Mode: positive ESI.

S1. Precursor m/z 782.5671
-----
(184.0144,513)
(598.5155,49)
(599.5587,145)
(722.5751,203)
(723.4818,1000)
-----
Tentative composition C44H81NO8P+. This scan alone may not settle the call. It comes off at 1132 s.

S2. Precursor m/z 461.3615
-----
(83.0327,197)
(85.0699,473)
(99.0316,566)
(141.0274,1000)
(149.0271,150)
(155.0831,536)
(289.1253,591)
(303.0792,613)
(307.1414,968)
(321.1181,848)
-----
Tentative composition C29H49O4+. This scan alone may not settle the call. Much of the strong signal is not assigned to this ion. It comes off at 950 s.

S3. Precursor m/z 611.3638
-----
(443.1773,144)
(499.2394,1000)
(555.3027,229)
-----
Tentative composition C40H52O3P+. It comes off at 945 s.
Chance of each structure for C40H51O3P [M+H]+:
- CC(C)(C)c1ccc(OP(Oc2ccc(-c3ccccc3)cc2)Oc2ccc(C(C)(C)C)cc2C(C)(C)C)c(C(C)(C)C)c1 (in silico) 0.10
- other 0.90
Fragment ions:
- 555.3027 C36H44O3P+ loss of C4H8
- 499.2394 C32H36O3P+ loss of C8H16
- 443.1773 C28H28O3P+ loss of C12H24

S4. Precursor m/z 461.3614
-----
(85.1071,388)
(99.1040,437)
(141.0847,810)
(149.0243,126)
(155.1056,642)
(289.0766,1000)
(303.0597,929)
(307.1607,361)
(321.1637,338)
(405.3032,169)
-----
Tentative composition C29H49O4+. This scan alone may not settle the call. Much of the strong signal is not assigned to this ion. It comes off at 1110 s.

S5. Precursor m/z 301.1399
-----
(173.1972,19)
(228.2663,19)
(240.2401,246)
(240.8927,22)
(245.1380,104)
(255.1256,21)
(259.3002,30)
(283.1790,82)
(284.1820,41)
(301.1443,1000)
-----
Composition C16H22NaO4+; not identified further. Another ion of the same compound would help confirm this. It comes off at 979 s.

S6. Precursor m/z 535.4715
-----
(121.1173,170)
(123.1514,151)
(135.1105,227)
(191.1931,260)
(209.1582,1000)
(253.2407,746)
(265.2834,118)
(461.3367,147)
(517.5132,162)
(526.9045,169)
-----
Composition C34H63O4+; not identified further. This scan alone may not settle the call. It comes off at 1081 s.

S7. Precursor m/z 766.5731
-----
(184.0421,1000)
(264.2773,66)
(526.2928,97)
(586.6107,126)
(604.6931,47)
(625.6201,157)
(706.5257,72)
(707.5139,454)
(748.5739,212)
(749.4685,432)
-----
Tentative composition C44H81NO7P+. This scan alone may not settle the call. It comes off at 1188 s.

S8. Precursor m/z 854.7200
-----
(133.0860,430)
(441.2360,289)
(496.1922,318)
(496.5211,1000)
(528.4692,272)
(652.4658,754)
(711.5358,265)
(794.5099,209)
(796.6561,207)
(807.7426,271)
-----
Tentative composition C54H96NO6+. It comes off at 1022 s.

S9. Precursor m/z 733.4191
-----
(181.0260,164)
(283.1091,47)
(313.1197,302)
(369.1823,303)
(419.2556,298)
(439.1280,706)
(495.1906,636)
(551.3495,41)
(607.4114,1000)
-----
Candidate ion formulas, none certain: C37H67O10P2+ 0.16. It comes off at 926 s.

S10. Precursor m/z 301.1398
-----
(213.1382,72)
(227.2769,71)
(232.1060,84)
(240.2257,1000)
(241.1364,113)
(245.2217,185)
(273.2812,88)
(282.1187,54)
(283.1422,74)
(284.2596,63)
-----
Composition C16H22NaO4+; not identified further. Another ion of the same compound would help confirm this. It comes off at 1192 s.

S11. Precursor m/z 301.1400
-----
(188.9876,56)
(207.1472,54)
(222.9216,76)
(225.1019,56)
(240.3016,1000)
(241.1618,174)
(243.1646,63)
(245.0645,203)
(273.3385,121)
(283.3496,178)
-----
Composition C16H22NaO4+; not identified further. Another ion of the same compound would help confirm this. It comes off at 1031 s.

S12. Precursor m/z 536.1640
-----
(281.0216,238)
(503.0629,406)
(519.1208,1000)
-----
Reads as siloxane background ion. This scan alone may not settle the call. It comes off at 1129 s.

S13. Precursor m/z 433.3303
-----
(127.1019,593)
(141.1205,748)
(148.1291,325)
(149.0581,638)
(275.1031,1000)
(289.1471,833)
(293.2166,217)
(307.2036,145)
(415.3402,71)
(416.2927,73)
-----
Tentative composition C27H45O4+. This scan alone may not settle the call. Much of the strong signal is not assigned to this ion. It comes off at 922 s.

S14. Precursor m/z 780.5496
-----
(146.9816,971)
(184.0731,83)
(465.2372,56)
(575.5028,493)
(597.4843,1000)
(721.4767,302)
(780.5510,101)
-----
Ion C42H80NNaO8P+, likely [M+Na]+ of C42H80NO8P; structure open. It comes off at 1144 s.
Fragment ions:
- 780.5510 C42H80NNaO8P+ precursor
- 721.4767 C39H71NaO8P+ loss of C3H9N
- 575.5028 C37H67O4+
- 465.2372 C23H39NaO6P+
- 146.9816 C2H5NaO4P+

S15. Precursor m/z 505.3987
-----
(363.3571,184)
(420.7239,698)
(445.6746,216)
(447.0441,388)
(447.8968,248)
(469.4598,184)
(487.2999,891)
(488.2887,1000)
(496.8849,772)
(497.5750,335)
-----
Tentative composition C30H53N2O4+. This scan alone may not settle the call. Much of the strong signal is not assigned to this ion. It comes off at 994 s.

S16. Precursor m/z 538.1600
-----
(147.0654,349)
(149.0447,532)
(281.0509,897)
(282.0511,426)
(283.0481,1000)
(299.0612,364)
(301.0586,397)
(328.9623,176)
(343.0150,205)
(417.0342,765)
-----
Small ions: 149.0447 C5H9O5+, 147.0654 C6H11O4+. It comes off at 1120 s.

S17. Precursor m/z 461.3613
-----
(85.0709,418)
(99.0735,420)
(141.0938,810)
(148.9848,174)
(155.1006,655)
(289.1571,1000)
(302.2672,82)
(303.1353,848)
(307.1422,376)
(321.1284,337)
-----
Composition C29H49O4+; not identified further. This scan alone may not settle the call. Much of the strong signal is not assigned to this ion. It comes off at 1052 s.

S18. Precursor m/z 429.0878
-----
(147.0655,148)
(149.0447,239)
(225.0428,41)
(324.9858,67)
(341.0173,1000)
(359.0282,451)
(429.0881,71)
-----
Reads as siloxane background ion. It comes off at 982 s.

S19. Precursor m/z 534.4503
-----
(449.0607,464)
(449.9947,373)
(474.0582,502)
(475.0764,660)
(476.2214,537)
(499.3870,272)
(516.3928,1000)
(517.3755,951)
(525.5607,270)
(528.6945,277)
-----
Tentative composition C33H60NO4+. Much of the strong signal is not assigned to this ion. It comes off at 943 s.

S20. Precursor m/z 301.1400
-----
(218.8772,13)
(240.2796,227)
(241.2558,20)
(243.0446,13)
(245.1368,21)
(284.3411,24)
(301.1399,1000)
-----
Composition C16H22NaO4+; not identified further. Another ion of the same compound would help confirm this. It comes off at 1110 s.

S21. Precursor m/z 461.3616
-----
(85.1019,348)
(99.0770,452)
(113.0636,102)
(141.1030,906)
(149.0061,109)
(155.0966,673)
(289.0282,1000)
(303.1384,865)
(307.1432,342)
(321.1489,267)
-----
Composition C29H49O4+; not identified further. This scan alone may not settle the call. Much of the strong signal is not assigned to this ion. It comes off at 1001 s.

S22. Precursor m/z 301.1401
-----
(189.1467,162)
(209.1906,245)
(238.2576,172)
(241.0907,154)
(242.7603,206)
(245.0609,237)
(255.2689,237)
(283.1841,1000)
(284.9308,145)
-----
Composition C16H22NaO4+; not identified further. Another ion of the same compound would help confirm this. It comes off at 1005 s.

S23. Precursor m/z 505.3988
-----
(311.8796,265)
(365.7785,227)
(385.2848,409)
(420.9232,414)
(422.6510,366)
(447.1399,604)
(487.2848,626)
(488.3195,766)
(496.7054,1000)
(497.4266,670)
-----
Tentative composition C30H53N2O4+. This scan alone may not settle the call. Much of the strong signal is not assigned to this ion. It comes off at 971 s.

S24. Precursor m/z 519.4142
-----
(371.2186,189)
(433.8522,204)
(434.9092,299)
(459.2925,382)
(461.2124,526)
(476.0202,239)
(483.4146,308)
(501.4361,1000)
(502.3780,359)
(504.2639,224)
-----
Tentative composition C31H55N2O4+. This scan alone may not settle the call. It comes off at 972 s.

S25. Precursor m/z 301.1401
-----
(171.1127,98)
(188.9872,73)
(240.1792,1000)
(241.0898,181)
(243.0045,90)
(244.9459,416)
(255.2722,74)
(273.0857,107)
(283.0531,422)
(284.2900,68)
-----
Tentative composition C16H22NaO4+. Another ion of the same compound would help confirm this. It comes off at 918 s.

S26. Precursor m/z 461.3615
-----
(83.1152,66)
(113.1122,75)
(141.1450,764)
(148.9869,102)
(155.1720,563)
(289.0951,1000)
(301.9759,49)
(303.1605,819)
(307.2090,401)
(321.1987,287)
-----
Composition C29H49O4+; not identified further. This scan alone may not settle the call. Much of the strong signal is not assigned to this ion. It comes off at 1154 s.

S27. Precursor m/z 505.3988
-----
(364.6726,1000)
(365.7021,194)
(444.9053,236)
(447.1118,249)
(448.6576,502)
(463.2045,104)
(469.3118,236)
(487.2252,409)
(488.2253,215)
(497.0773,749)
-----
Tentative composition C30H53N2O4+. This scan alone may not settle the call. It comes off at 1057 s.

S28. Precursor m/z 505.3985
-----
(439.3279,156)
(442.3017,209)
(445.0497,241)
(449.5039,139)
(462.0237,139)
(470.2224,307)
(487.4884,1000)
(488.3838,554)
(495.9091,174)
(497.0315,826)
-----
Tentative composition C30H53N2O4+. This scan alone may not settle the call. Much of the strong signal is not assigned to this ion. It comes off at 1143 s.

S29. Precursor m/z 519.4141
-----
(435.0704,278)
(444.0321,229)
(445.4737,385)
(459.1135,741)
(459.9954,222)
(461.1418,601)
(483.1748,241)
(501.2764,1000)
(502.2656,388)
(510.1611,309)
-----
Tentative composition C31H55N2O4+. This scan alone may not settle the call. It comes off at 1024 s.

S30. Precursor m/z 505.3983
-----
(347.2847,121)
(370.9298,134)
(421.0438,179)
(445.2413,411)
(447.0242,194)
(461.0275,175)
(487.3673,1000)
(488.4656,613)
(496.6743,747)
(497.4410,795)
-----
Tentative composition C30H53N2O4+. This scan alone may not settle the call. Much of the strong signal is not assigned to this ion. It comes off at 1174 s.

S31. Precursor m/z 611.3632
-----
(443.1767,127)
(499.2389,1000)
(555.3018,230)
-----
Tentative composition C40H52O3P+. It comes off at 997 s.
Chance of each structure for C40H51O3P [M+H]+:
- CC(C)(C)c1ccc(OP(Oc2ccc(-c3ccccc3)cc2)Oc2ccc(C(C)(C)C)cc2C(C)(C)C)c(C(C)(C)C)c1 (in silico) 0.10
- other 0.90
Fragment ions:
- 555.3018 C36H44O3P+ loss of C4H8
- 499.2389 C32H36O3P+ loss of C8H16
- 443.1767 C28H28O3P+ loss of C12H24

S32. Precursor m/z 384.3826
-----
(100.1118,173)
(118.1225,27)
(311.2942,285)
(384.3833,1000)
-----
[M+H]+ of C24H49NO2; a weak lead is Diethylaminoethyl stearate, CCCCCCCCCCCCCCCCCC(=O)OCCN(CC)CC or something close to it. Likely class: Fatty Acyls. It comes off at 1005 s.
Chance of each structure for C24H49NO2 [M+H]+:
- Diethylaminoethyl stearate, CCCCCCCCCCCCCCCCCC(=O)OCCN(CC)CC 0.53
- other 0.47
Fragment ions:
- 384.3833 C24H50NO2+ precursor
- 311.2942 C20H39O2+ loss of C4H11N
- 118.1225 C6H16NO+
- 100.1118 C6H14N+

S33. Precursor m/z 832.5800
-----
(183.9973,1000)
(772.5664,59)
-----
Tentative composition C48H83NO8P+. This scan alone may not settle the call. It comes off at 1107 s.

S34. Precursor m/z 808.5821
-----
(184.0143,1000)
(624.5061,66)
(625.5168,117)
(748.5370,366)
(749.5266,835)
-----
Composition C46H83NO8P+; not identified further. This scan alone may not settle the call. It comes off at 1148 s.

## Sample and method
Instrument: LTQ Velos ETD
Study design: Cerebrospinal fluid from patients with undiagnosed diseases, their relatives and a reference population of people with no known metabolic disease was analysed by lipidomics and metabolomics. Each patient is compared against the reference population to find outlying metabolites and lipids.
Method: LC-MS/MS lipidomics, positive mode
Run type: pooled QC
Study: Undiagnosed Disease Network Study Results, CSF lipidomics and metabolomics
